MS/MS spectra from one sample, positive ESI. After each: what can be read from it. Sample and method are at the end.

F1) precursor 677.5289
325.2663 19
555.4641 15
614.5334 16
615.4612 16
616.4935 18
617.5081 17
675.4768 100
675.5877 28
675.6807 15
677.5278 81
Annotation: Mass differences fit C2H4O2 to 617.5081. No formula scored well. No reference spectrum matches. RT = 639 s

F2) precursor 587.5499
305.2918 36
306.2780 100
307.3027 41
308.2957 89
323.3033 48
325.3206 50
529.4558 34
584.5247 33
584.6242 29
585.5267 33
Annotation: Tentative composition C38H71N2O2+. RT = 689 s

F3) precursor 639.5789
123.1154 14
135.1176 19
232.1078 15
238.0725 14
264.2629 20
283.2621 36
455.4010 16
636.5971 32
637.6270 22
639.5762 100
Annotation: No formula scored well. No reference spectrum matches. RT = 662 s

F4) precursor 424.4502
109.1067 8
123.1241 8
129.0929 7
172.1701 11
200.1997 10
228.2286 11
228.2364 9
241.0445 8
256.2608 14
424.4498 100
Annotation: Tentative composition C28H58NO+. This scan alone may not settle the call. RT = 672 s

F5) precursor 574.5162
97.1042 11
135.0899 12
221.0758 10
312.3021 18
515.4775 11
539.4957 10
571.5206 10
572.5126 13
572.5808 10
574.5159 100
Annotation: Tentative composition C35H69NNaO3+. This ion alone may not settle the call. RT = 698 s

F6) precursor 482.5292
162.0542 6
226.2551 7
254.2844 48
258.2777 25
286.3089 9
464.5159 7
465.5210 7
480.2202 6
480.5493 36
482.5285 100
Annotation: No formula scored well. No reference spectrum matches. RT = 677 s

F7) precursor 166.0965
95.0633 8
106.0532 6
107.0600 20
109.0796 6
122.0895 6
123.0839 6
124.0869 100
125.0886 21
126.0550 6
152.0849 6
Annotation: Likely formula C8H11N3O ([M+H]+, ion C8H12N3O+). This scan alone may not settle the call. RT = 699 s.
Peak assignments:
  107.0600 C6H7N2+ (C2H5NO lost)
  124.0869 C6H10N3+ (C2H2O lost)

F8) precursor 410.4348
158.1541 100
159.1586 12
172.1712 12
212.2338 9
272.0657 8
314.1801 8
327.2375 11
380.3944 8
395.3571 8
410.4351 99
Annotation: Tentative composition C27H56NO+. This scan alone may not settle the call. RT = 704 s.
Peak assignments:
  158.1541 C9H20NO+
  410.4351 C27H56NO+ (precursor)

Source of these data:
Organism or sample type: Homo sapiens
Instrument: maXis
Sample metadata: treatment: culture in medium at set pH; clinical group: cystic fibrosis; dose: pH 7.5; material: cystic fibrosis sputum
Study: WinCF pH Experiment Dec 2015
